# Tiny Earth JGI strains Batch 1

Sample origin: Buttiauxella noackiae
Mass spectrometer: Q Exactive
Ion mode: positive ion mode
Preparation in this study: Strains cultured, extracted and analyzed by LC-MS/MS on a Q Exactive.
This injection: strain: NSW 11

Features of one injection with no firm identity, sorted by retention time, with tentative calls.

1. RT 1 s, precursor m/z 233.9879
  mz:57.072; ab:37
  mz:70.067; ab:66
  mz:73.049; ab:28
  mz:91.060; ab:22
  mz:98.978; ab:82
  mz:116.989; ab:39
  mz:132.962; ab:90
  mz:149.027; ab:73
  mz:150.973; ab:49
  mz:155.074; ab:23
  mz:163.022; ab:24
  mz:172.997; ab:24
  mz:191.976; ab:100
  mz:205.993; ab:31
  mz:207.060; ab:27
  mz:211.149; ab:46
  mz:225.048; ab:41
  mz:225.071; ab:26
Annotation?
Losses from the precursor: CO to 205.993.

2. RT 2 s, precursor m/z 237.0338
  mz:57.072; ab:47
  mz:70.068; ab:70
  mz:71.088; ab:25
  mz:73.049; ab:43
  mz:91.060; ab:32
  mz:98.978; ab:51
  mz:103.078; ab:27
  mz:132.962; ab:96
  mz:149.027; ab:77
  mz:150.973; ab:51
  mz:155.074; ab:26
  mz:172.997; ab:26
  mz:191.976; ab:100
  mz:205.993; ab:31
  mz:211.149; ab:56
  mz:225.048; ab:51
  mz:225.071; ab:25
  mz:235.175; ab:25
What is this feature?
Losses from the precursor: CH5N to 205.993, C2H7N to 191.976.

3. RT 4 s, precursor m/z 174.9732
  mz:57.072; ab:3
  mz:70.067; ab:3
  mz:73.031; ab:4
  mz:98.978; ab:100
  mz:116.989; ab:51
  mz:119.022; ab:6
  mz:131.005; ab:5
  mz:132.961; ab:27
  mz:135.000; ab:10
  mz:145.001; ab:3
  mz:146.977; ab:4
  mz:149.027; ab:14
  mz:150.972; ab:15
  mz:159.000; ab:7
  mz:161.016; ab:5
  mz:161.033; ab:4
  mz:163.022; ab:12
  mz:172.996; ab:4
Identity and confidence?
Probably not a sample metabolite as such: chromium adduct ion, CrC3H8N2OCl+.

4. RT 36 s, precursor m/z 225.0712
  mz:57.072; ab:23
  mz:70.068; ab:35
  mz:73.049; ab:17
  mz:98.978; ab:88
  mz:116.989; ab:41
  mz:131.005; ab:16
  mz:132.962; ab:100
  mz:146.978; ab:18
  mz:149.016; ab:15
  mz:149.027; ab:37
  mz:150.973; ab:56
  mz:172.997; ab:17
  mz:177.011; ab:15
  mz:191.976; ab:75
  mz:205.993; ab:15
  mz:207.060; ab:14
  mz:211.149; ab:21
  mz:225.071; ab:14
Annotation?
Losses from the precursor: H2O to 207.060.

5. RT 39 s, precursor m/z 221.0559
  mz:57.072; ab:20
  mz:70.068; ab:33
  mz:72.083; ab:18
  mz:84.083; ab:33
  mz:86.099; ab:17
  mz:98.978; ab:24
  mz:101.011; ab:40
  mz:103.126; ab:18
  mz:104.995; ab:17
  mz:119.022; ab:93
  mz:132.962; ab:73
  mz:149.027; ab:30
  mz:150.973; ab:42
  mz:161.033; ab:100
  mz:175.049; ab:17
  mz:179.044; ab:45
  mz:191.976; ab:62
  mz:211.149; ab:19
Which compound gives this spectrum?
Losses from the precursor: C2H2O to 179.044, CH2O2 to 175.049.

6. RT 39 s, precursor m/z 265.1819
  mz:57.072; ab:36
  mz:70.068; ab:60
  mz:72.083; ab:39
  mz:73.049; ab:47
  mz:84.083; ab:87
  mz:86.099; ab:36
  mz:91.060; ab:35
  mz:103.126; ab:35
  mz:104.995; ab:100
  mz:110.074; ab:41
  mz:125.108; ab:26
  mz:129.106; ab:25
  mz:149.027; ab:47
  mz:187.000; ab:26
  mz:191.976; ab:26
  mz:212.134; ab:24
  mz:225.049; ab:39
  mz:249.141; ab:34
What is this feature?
Not annotated.

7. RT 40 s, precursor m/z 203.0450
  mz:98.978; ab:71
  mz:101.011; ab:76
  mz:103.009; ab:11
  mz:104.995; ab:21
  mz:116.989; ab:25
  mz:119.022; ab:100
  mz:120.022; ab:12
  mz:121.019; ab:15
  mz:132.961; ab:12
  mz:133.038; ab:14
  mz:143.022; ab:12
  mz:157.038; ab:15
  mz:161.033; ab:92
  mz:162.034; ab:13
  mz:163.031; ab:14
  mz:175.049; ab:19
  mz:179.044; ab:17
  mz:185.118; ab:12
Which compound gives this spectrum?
Losses from the precursor: CO to 175.049.

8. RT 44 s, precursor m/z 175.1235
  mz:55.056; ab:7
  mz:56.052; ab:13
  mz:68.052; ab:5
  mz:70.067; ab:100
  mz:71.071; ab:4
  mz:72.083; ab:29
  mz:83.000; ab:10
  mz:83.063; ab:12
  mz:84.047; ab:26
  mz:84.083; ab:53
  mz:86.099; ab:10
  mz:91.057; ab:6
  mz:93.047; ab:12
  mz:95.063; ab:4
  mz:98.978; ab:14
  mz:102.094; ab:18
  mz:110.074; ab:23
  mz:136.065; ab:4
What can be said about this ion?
Tentative composition C11H15N2+. Much of the strong signal is not assigned to this ion.

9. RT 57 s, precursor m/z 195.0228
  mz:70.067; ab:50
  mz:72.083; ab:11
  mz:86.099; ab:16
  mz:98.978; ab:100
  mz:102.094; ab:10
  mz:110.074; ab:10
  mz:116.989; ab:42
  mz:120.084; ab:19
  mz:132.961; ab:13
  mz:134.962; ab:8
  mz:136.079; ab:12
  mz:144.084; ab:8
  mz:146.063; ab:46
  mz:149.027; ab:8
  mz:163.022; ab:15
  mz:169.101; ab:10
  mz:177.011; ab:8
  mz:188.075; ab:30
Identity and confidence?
Tentative composition C8H7N2O2S+. Much of the strong signal is not assigned to this ion.

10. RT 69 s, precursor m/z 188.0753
  mz:70.067; ab:38
  mz:84.083; ab:10
  mz:98.978; ab:100; annotation:C3HNOS+•
  mz:110.074; ab:25
  mz:116.989; ab:46
  mz:120.084; ab:17
  mz:132.961; ab:28
  mz:134.962; ab:7
  mz:135.000; ab:8
  mz:146.063; ab:24; annotation:C6H12NOS+ (loss of C2H2O)
  mz:149.027; ab:8
  mz:150.972; ab:13
  mz:156.080; ab:11
  mz:161.016; ab:10
  mz:163.022; ab:21
  mz:169.101; ab:8
  mz:181.033; ab:7
  mz:188.075; ab:21; annotation:C8H14NO2S+ precursor
Best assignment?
Tentative composition C8H14NO2S+.

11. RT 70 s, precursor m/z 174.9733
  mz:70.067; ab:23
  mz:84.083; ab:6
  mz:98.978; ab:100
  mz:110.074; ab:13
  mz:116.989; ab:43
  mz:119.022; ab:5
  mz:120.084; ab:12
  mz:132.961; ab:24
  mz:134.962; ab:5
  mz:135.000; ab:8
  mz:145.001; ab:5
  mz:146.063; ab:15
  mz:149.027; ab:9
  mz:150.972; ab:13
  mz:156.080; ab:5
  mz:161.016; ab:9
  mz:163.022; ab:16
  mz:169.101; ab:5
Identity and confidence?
Probably not a sample metabolite as such: chromium adduct ion, CrC3H8N2OCl+.

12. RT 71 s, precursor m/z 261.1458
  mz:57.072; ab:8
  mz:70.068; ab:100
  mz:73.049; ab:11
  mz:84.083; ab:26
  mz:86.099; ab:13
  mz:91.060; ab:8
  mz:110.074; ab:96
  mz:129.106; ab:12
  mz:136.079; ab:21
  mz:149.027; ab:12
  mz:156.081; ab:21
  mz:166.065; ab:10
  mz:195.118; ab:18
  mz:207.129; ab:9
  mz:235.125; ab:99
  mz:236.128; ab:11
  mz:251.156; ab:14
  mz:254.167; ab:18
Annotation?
The ion is C11H21N2O5+. A better scan would help confirm this. Much of the strong signal is not assigned to this ion.

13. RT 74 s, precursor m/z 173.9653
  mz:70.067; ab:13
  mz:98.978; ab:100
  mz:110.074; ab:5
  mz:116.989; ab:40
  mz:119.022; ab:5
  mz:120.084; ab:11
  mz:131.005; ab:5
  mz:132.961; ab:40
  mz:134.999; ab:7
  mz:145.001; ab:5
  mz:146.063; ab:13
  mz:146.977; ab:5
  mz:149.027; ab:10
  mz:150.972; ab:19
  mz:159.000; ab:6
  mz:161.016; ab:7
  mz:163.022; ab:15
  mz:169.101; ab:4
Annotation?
Probably not a sample metabolite as such: chromium adduct ion, CrC3H7N2OCl+.

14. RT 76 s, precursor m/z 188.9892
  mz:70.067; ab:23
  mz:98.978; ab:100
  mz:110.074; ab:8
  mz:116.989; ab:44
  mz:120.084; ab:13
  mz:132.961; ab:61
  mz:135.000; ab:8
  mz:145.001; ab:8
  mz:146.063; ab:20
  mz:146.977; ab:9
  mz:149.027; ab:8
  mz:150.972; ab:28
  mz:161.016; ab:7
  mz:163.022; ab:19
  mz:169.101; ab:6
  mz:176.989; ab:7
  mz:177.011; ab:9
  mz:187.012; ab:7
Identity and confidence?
Probably not a sample metabolite as such: chromium adduct ion, CrC4H10N2OCl+.

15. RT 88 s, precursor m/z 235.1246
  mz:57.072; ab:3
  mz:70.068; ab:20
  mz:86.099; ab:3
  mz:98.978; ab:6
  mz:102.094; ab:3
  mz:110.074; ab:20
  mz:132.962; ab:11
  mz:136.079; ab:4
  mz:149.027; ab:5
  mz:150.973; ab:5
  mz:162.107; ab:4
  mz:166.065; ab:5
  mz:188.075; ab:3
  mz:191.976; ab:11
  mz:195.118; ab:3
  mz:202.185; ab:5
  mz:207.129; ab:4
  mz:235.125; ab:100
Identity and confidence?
Losses from the precursor: CO to 207.129.

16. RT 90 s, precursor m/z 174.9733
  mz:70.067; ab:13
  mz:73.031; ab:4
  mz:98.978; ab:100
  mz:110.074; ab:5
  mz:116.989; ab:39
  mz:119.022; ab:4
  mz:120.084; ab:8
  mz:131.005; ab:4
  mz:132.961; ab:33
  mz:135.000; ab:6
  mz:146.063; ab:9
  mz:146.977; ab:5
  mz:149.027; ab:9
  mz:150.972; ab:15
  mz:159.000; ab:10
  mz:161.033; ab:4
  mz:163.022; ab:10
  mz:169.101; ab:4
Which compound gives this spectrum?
Probably not a sample metabolite as such: chromium adduct ion, CrC3H8N2OCl+.

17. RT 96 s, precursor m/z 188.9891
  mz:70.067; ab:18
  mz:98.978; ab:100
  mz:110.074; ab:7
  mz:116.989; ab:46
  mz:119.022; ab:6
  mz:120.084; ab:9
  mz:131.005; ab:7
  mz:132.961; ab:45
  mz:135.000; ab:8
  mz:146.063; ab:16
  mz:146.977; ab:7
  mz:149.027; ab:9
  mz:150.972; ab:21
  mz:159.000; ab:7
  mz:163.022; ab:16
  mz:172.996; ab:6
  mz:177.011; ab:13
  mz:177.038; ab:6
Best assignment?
Probably not a sample metabolite as such: chromium adduct ion, CrC4H10N2OCl+.

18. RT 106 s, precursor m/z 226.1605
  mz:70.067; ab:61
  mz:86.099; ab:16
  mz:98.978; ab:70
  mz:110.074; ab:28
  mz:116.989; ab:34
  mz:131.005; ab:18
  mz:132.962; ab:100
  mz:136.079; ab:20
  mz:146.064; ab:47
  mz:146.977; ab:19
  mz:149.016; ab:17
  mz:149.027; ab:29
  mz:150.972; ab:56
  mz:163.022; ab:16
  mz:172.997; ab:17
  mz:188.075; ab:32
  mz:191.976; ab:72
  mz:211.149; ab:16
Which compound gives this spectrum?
No confident match or formula.

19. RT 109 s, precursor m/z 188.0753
  mz:70.067; ab:14
  mz:98.978; ab:100; annotation:C3HNOS+•
  mz:116.989; ab:43
  mz:119.022; ab:6
  mz:120.084; ab:7
  mz:131.005; ab:5
  mz:132.961; ab:34
  mz:135.000; ab:6
  mz:146.063; ab:13; annotation:C6H12NOS+ (loss of C2H2O)
  mz:146.977; ab:5
  mz:149.027; ab:6
  mz:150.972; ab:15
  mz:159.000; ab:5
  mz:161.033; ab:4
  mz:163.022; ab:11
  mz:172.997; ab:4
  mz:177.011; ab:9
  mz:188.075; ab:9; annotation:C8H14NO2S+ precursor
What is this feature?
Tentative composition C8H14NO2S+.

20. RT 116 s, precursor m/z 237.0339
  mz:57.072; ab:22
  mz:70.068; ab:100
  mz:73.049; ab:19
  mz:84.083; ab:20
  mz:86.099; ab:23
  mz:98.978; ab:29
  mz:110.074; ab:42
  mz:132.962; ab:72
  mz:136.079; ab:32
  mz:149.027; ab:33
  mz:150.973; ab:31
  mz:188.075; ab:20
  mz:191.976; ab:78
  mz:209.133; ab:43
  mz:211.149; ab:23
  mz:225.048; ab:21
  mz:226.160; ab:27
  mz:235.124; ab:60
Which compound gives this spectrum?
Losses from the precursor: C2H7N to 191.976.

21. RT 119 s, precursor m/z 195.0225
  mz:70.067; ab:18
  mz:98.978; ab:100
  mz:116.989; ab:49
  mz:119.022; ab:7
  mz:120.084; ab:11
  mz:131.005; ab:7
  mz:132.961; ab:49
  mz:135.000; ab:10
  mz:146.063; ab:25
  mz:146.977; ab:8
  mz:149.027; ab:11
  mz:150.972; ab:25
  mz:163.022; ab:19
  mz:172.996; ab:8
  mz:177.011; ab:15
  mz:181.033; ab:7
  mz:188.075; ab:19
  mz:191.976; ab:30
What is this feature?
Tentative composition C8H7N2O2S+.

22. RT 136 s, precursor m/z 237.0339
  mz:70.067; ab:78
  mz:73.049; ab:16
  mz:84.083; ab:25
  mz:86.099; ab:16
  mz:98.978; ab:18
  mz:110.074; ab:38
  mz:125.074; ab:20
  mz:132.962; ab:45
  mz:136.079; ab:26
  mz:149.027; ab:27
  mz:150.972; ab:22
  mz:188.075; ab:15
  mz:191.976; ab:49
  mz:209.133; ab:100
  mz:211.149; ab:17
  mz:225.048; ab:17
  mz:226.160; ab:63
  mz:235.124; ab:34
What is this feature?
Losses from the precursor: C2H7N to 191.976.

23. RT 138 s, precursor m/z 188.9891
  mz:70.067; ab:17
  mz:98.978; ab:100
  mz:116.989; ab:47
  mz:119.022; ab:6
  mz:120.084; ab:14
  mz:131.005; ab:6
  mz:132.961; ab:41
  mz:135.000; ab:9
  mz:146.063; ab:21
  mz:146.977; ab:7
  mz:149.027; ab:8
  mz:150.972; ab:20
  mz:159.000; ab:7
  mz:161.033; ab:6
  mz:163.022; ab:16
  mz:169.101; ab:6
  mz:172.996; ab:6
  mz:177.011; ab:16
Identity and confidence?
Probably not a sample metabolite as such: chromium adduct ion, CrC4H10N2OCl+.

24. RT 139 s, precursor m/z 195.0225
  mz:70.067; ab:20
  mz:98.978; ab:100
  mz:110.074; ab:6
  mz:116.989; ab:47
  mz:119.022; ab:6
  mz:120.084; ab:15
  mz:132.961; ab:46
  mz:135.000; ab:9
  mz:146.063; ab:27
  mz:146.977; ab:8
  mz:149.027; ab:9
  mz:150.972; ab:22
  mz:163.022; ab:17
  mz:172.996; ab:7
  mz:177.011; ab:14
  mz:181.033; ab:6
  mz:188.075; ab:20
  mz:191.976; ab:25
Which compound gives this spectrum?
Tentative composition C8H7N2O2S+.

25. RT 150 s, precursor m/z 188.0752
  mz:70.067; ab:17
  mz:98.978; ab:100; annotation:C3HNOS+•
  mz:116.989; ab:48
  mz:119.022; ab:6
  mz:120.084; ab:14
  mz:132.961; ab:36
  mz:135.000; ab:7
  mz:146.063; ab:21; annotation:C6H12NOS+ (loss of C2H2O)
  mz:146.977; ab:6
  mz:149.027; ab:7
  mz:150.972; ab:18
  mz:159.000; ab:6
  mz:161.033; ab:5
  mz:163.022; ab:15
  mz:169.101; ab:5
  mz:172.996; ab:5
  mz:177.011; ab:13
  mz:188.075; ab:19; annotation:C8H14NO2S+ precursor
What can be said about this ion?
Tentative composition C8H14NO2S+.
